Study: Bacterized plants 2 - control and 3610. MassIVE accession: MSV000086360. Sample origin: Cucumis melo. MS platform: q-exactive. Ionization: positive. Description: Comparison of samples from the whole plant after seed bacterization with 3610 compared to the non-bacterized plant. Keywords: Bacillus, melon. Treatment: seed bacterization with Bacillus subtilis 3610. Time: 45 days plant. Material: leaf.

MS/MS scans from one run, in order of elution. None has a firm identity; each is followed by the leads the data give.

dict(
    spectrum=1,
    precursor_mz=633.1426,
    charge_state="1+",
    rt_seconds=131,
    peakList=[(321.0366,6,"C16H10NaO6+"),(351.0471,4,"C17H12NaO7+"),(381.0591,5),(435.0681,6,"C21H16NaO9+"),(453.0798,35,"C21H18NaO10+"),(471.0906,18,"C21H20NaO11+"),(513.1035,7,"C25H21O12+"),(633.1431,100,"precursor")]
)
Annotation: [M+Na]+ of C27H30O16; a weak lead is Lutonarin, O=c1cc(-c2ccc(O)c(O)c2)oc2cc(OC3OC(CO)C(O)C(O)C3O)c(C3OC(CO)C(O)C(O)C3O)c(O)c12 or something close to it. Likely class: Flavonoids.
Structure candidates for C27H30O16 [M+Na]+, most likely first: Lutonarin, O=c1cc(-c2ccc(O)c(O)c2)oc2cc(OC3OC(CO)C(O)C(O)C3O)c(C3OC(CO)C(O)C(O)C3O)c(O)c12: 0.20; Meloside L, O=c1cc(-c2ccc(O)c(O)c2)oc2cc(O)c(C3OC(CO)C(O)C(O)C3OC3OC(CO)C(O)C(O)C3O)c(O)c12: 0.06; 2''-O-Galactopyranosylorientin, O=c1cc(-c2ccc(O)c(O)c2)oc2c(C3OC(CO)C(O)C(O)C3OC3OC(CO)C(O)C(O)C3O)c(O)cc(O)c12: 0.04; none of these: 0.70

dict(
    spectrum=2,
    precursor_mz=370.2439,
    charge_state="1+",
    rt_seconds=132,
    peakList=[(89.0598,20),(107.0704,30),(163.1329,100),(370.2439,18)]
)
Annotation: Candidate ion formulas, none certain: C16H36NO8+, score 0.83. Top candidate: [M+NH4]+ of C16H32O8. Under C16H36NO8+: peaks explained: 163.1329 C8H19O3+, 107.0704 C4H11O3+, 89.0598 C4H9O2+.

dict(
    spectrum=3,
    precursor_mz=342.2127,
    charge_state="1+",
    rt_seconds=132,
    peakList=[(85.0285,8,"C4H5O2+"),(89.0598,33,"C4H9O2+"),(101.0961,13,"C6H13O+"),(107.0703,41,"C4H11O3+"),(163.1329,100,"C8H19O3+")]
)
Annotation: [M+NH4]+ of C14H28O8; probably CCCCOCCOCCOC1OC(CO)C(O)C(O)C1O or a near isomer. Likely class: Organooxygen compounds.
Structure candidates for C14H28O8 [M+NH4]+, most likely first: CCCCOCCOCCOC1OC(CO)C(O)C(O)C1O: 0.74; none of these: 0.26

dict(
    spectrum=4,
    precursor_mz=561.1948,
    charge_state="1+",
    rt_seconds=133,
    peakList=[(83.0105,1,"C2H4NaO2+"),(95.0105,2,"C3H4NaO2+"),(112.0129,1),(113.0208,2,"C3H6NaO3+"),(136.9067,1),(185.0420,7,"C6H10NaO5+"),(201.0364,4,"C6H10NaO6+"),(202.0602,11,"C10H11NaO3+•"),(203.0524,16,"C6H12NaO6+"),(255.1043,1),(365.1224,2),(381.1208,1),(561.1947,100,"precursor")]
)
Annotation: [M+Na]+ of C26H34O12; a weak lead is COc1cc(C(OC2OC(CO)C(O)C(O)C2O)C(CO)Oc2ccc(C=CCO)cc2OC)ccc1O or something close to it. Likely class: Organooxygen compounds.
Structure candidates for C26H34O12 [M+Na]+, most likely first: COc1cc(C(OC2OC(CO)C(O)C(O)C2O)C(CO)Oc2ccc(C=CCO)cc2OC)ccc1O: 0.23; COc1ccc(C(OC2OC(CO)C(O)C(O)C2O)C(CO)Oc2ccc(C=CCO)cc2OC)cc1O: 0.10; Citrusin A, COc1cc(C=CCO)ccc1OC(CO)C(O)c1ccc(OC2OC(CO)C(O)C(O)C2O)c(OC)c1: 0.06; COc1cc(C(O)C(COC2OC(CO)C(O)C(O)C2O)Oc2ccc(C=CCO)cc2OC)ccc1O: 0.05; none of these: 0.56

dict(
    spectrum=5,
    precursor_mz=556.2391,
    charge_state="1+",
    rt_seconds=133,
    peakList=[(85.0287,5,"C4H5O2+"),(91.0543,14,"C7H7+"),(103.0543,5,"C8H7+"),(105.0335,8,"C7H5O+"),(105.0699,7,"C8H9+"),(119.0492,38,"C8H7O+"),(131.0491,34,"C9H7O+"),(133.0647,11,"C9H9O+"),(137.0597,100,"C8H9O2+"),(147.0439,17,"C9H7O2+"),(149.0598,9,"C9H9O2+"),(151.0754,30,"C9H11O2+"),(161.0598,46,"C10H9O2+"),(162.0677,8),(163.0754,68,"C10H11O2+"),(175.0754,34,"C11H11O2+"),(179.0703,31,"C10H11O3+"),(187.0752,19,"C12H11O2+"),(193.0855,13,"C11H13O3+"),(205.0863,13,"C12H13O3+"),(217.0864,7,"C13H13O3+"),(251.1063,8,"C17H15O2+"),(279.1034,11,"C21H13N+•"),(291.1035,6),(309.1113,24),(311.1267,19),(341.1400,10)]
)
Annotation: [M+NH4]+ of C26H34O12; a weak lead is COc1cc(C(OC2OC(CO)C(O)C(O)C2O)C(CO)Oc2ccc(C=CCO)cc2OC)ccc1O or something close to it.
Structure candidates for C26H34O12 [M+NH4]+, most likely first: Citrusin A, COc1cc(C=CCO)ccc1OC(CO)C(O)c1ccc(OC2OC(CO)C(O)C(O)C2O)c(OC)c1: 0.30; COc1ccc(C(OC2OC(CO)C(O)C(O)C2O)C(CO)Oc2ccc(C=CCO)cc2OC)cc1O: 0.13; COc1cc(C(OC2OC(CO)C(O)C(O)C2O)C(CO)Oc2ccc(C=CCO)cc2OC)ccc1O: 0.11; COc1cc(C(O)C(CO)Oc2ccc(C=CCOC3OC(CO)C(O)C(O)C3O)cc2OC)ccc1O: 0.07; COc1cc(C(O)C(COC2OC(CO)C(O)C(O)C2O)Oc2ccc(C=CCO)cc2OC)ccc1O: 0.07; none of these: 0.32

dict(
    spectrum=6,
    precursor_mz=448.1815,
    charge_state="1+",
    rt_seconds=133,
    peakList=[(145.0284,12,"C9H5O2+"),(177.0547,100,"C10H9O3+"),(339.1075,11,"C16H19O8+")]
)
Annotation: [M+NH4]+ of C19H26O11; a weak lead is Regaloside F, COc1cc(C=CC(=O)OCC(O)COC2OC(CO)C(O)C(O)C2O)ccc1O or something close to it. Likely class: Glycerolipids.
Structure candidates for C19H26O11 [M+NH4]+, most likely first: Regaloside F, COc1cc(C=CC(=O)OCC(O)COC2OC(CO)C(O)C(O)C2O)ccc1O: 0.07; COc1cc(C=CC(=O)OCC2OC(OCC(O)CO)C(O)C(O)C2O)ccc1O (in silico): 0.03; none of these: 0.90

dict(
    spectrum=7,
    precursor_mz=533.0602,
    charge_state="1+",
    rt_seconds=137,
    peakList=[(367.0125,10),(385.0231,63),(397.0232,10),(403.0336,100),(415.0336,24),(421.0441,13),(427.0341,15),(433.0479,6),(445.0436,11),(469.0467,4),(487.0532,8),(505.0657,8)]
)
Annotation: Candidate ion formulas, none certain: C14H22NaO20+, score 0.19.

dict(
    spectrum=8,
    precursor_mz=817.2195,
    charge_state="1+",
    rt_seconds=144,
    peakList=[(119.0492,7,"C8H7O+"),(147.0441,9,"C9H7O2+"),(175.0390,36,"C10H7O3+"),(207.0653,100,"C11H11O4+"),(299.0547,20,"C16H11O6+"),(329.0655,33,"C17H13O7+"),(351.1080,6,"C17H19O8+"),(353.0658,16,"C19H13O7+"),(383.0764,7,"C20H15O8+"),(395.0760,6,"C21H15O8+"),(413.0870,6,"C21H17O9+"),(431.0971,8,"C21H19O10+"),(449.1081,8,"C21H21O11+")]
)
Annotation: [M+H]+ of C38H40O20; a weak lead is 7-O-(6-sinapoylglucosyl)isoorientin, COc1cc(C=CC(=O)OCC2OC(Oc3cc4oc(-c5ccc(O)c(O)c5)cc(=O)c4c(O)c3C3OC(CO)C(O)C(O)C3O)C(O)C(O)C2O)cc(OC)c1O or something close to it. Likely class: Flavonoids.
Structure candidates for C38H40O20 [M+H]+, most likely first: 7-O-(6-sinapoylglucosyl)isoorientin, COc1cc(C=CC(=O)OCC2OC(Oc3cc4oc(-c5ccc(O)c(O)c5)cc(=O)c4c(O)c3C3OC(CO)C(O)C(O)C3O)C(O)C(O)C2O)cc(OC)c1O: 0.27; none of these: 0.73

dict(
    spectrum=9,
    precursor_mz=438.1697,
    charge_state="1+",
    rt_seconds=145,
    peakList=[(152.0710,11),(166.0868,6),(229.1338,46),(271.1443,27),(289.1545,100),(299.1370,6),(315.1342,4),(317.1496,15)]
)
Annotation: Candidate ion formulas, none certain: C20H28N3O6S+, score 0.74. Top candidate: [M+H]+ of C20H27N3O6S. Under C20H28N3O6S+: main product ions: 317.1496 C17H21N2O4+, 315.1342 C17H19N2O4+, 289.1545 C16H21N2O3+, 271.1443 C16H19N2O2+, 229.1338 C14H17N2O+, 166.0868 C9H12NO2+, 152.0710 C8H10NO2+.

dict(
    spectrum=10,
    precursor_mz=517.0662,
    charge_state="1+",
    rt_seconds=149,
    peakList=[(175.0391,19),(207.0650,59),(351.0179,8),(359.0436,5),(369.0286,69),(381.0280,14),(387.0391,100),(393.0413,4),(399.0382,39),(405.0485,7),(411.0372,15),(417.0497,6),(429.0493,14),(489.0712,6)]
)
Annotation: Candidate ion formulas, none certain: C21H17N4O10S+, score 0.10.

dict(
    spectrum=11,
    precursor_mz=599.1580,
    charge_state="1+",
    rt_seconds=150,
    peakList=[(192.0397,2),(194.1034,1),(274.9452,2),(284.9398,1),(294.6815,1),(379.0988,21,"C16H20NaO9+"),(421.1120,2),(497.7137,1),(539.1360,5,"C22H28NaO14+"),(567.1298,12,"C23H28NaO15+"),(581.1476,2,"C24H30NaO15+"),(599.1588,100,"precursor")]
)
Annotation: Likely formula C24H32O16 ([M+Na]+, ion C24H32NaO16+).

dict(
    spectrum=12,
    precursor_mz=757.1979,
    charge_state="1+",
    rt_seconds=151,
    peakList=[(145.0284,5,"C9H5O2+"),(163.0390,100,"C9H7O3+"),(271.0599,4,"C15H11O5+"),(283.0598,29,"C16H11O5+"),(307.0818,6,"C15H15O7+"),(309.0750,4,"C18H13O5+"),(313.0702,51,"C17H13O6+"),(337.0704,24,"C19H13O6+"),(361.0706,5,"C21H13O6+"),(367.0815,12,"C20H15O7+"),(379.0814,10,"C21H15O7+"),(397.0916,9,"C21H17O8+"),(415.1024,12,"C21H19O9+"),(433.1129,12,"C21H21O10+")]
)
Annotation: [M+H]+ of C36H36O18; a weak lead is O=C(C=Cc1ccc(O)c(O)c1)OCC1OC(OC2C(c3c(O)cc4oc(-c5ccc(O)cc5)cc(=O)c4c3O)OC(CO)C(O)C2O)C(O)C(O)C1O or something close to it. Likely class: Flavonoids.
Structure candidates for C36H36O18 [M+H]+, most likely first: O=C(C=Cc1ccc(O)c(O)c1)OCC1OC(OC2C(c3c(O)cc4oc(-c5ccc(O)cc5)cc(=O)c4c3O)OC(CO)C(O)C2O)C(O)C(O)C1O: 0.23; Isovitexin 7-O-(6'''-caffeoyl)-glucopyranoside, O=C(C=Cc1ccc(O)c(O)c1)OCC1OC(Oc2cc3oc(-c4ccc(O)cc4)cc(=O)c3c(O)c2C2OC(CO)C(O)C(O)C2O)C(O)C(O)C1O: 0.08; none of these: 0.69

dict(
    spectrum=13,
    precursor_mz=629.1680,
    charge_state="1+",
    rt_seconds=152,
    peakList=[(110.0676,2),(155.1668,2),(256.9092,2),(407.0956,2),(409.1118,15),(497.8607,2),(569.1536,4),(597.1412,12,"C24H30NaO16+"),(629.1693,100,"precursor")]
)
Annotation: Ion formula probably C25H34NaO17+. This scan alone may not settle the call.

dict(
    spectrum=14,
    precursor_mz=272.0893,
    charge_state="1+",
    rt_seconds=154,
    peakList=[(84.0808,8,"C5H10N+"),(106.0627,21,"C5H9NNa+"),(161.0212,29,"C7H6NaO3+"),(254.0780,2,"C13H13NNaO3+"),(272.0891,100,"precursor")]
)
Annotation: Likely formula C13H15NO4 ([M+Na]+, ion C13H15NNaO4+).
Structure candidates for C13H15NO4 [M+Na]+, most likely first: 1-(3-hydroxybenzoyl)piperidine-2-carboxylic acid, O=C(O)C1CCCCN1C(=O)c1cccc(O)c1: 0.17; none of these: 0.83

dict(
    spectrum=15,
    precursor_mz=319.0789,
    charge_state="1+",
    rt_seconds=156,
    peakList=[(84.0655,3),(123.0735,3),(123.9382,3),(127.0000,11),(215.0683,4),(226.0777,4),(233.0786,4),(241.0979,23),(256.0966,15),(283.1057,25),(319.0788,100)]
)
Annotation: Ion formula C14H16NaO7+; adduct and structure open. This ion alone may not settle the call.

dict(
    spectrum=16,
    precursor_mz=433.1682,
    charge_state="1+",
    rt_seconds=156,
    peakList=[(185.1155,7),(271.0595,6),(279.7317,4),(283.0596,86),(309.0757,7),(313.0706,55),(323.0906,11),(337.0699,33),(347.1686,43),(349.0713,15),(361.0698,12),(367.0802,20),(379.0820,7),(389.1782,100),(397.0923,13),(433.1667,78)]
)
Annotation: Ion formula probably C17H30NaO11+.

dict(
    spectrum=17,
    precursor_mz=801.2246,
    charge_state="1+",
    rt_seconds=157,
    peakList=[(119.0491,8,"C8H7O+"),(145.0283,10,"C9H5O2+"),(147.0440,11,"C9H7O2+"),(175.0390,40,"C10H7O3+"),(177.0546,39,"C10H9O3+"),(207.0652,100,"C11H11O4+"),(283.0597,21,"C16H11O5+"),(313.0701,44,"C17H13O6+"),(337.0704,17,"C19H13O6+"),(343.0815,13,"C18H15O7+"),(351.1098,6),(367.0814,14,"C20H15O7+"),(379.0814,8,"C21H15O7+"),(397.0919,10,"C21H17O8+"),(415.1023,8,"C21H19O9+"),(433.1126,9,"C21H21O10+")]
)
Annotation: [M+H]+ of C38H40O19; a weak lead is 6'''-O-Sinapoylsaponarin, COc1cc(C=CC(=O)OCC2OC(Oc3cc4oc(-c5ccc(O)cc5)cc(=O)c4c(O)c3C3OC(CO)C(O)C(O)C3O)C(O)C(O)C2O)cc(OC)c1O or something close to it. Likely class: Flavonoids.
Structure candidates for C38H40O19 [M+H]+, most likely first: 6'''-O-Sinapoylsaponarin, COc1cc(C=CC(=O)OCC2OC(Oc3cc4oc(-c5ccc(O)cc5)cc(=O)c4c(O)c3C3OC(CO)C(O)C(O)C3O)C(O)C(O)C2O)cc(OC)c1O: 0.15; 2''-O-(6-sinapoylglucosyl)isovitexin, COc1cc(C=CC(=O)OCC2OC(OC3C(c4c(O)cc5oc(-c6ccc(O)cc6)cc(=O)c5c4O)OC(CO)C(O)C3O)C(O)C(O)C2O)cc(OC)c1O: 0.09; none of these: 0.76

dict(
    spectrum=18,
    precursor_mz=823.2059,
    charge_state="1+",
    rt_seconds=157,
    peakList=[(103.0009,5,"CH4NaO4+"),(123.0546,5),(145.0284,7,"C9H5O2+"),(163.0676,5),(305.0396,11),(335.0510,6),(365.0619,6,"C18H14NaO7+"),(419.0701,5),(437.0856,42),(455.0938,8,"C21H20NaO10+"),(467.0942,21,"C22H20NaO10+"),(485.1062,6),(708.7357,7),(776.7447,6),(823.2089,100,"precursor")]
)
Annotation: [M+Na]+ of C38H40O19; a weak lead is 6'''-O-Sinapoylsaponarin, COc1cc(C=CC(=O)OCC2OC(Oc3cc4oc(-c5ccc(O)cc5)cc(=O)c4c(O)c3C3OC(CO)C(O)C(O)C3O)C(O)C(O)C2O)cc(OC)c1O or something close to it. Likely class: Flavonoids.
Structure candidates for C38H40O19 [M+Na]+, most likely first: 6'''-O-Sinapoylsaponarin, COc1cc(C=CC(=O)OCC2OC(Oc3cc4oc(-c5ccc(O)cc5)cc(=O)c4c(O)c3C3OC(CO)C(O)C(O)C3O)C(O)C(O)C2O)cc(OC)c1O: 0.31; 2''-O-(6-sinapoylglucosyl)isovitexin, COc1cc(C=CC(=O)OCC2OC(OC3C(c4c(O)cc5oc(-c6ccc(O)cc6)cc(=O)c5c4O)OC(CO)C(O)C3O)C(O)C(O)C2O)cc(OC)c1O: 0.12; none of these: 0.57

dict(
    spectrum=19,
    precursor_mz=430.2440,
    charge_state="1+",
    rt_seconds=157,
    peakList=[(81.0702,9,"C6H9+"),(84.0809,6,"C5H10N+ tetrahydropyridinium (piperidine type)"),(99.0441,5,"C5H7O2+"),(102.0914,9,"C5H12NO+"),(115.0391,9,"C5H7O3+ (*C(=O)CCC(=O)OC)"),(123.1168,22,"C9H15+"),(159.0651,27,"C7H11O4+ (*CCOC(=O)CCC(=O)OC)"),(176.0917,5,"C7H14NO4+"),(216.1232,100,"C10H18NO4+"),(242.1394,4,"C12H20NO4+"),(430.2441,32,"precursor")]
)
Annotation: [M+H]+ of C21H35NO8, probably COC(=O)CCC(=O)OCCN1C(C)(C)CC(OC(=O)CCC(=O)OC)CC1(C)C. Likely class: Carboxylic acids and derivatives.
Structure candidates for C21H35NO8 [M+H]+, most likely first: COC(=O)CCC(=O)OCCN1C(C)(C)CC(OC(=O)CCC(=O)OC)CC1(C)C: 0.78; none of these: 0.22
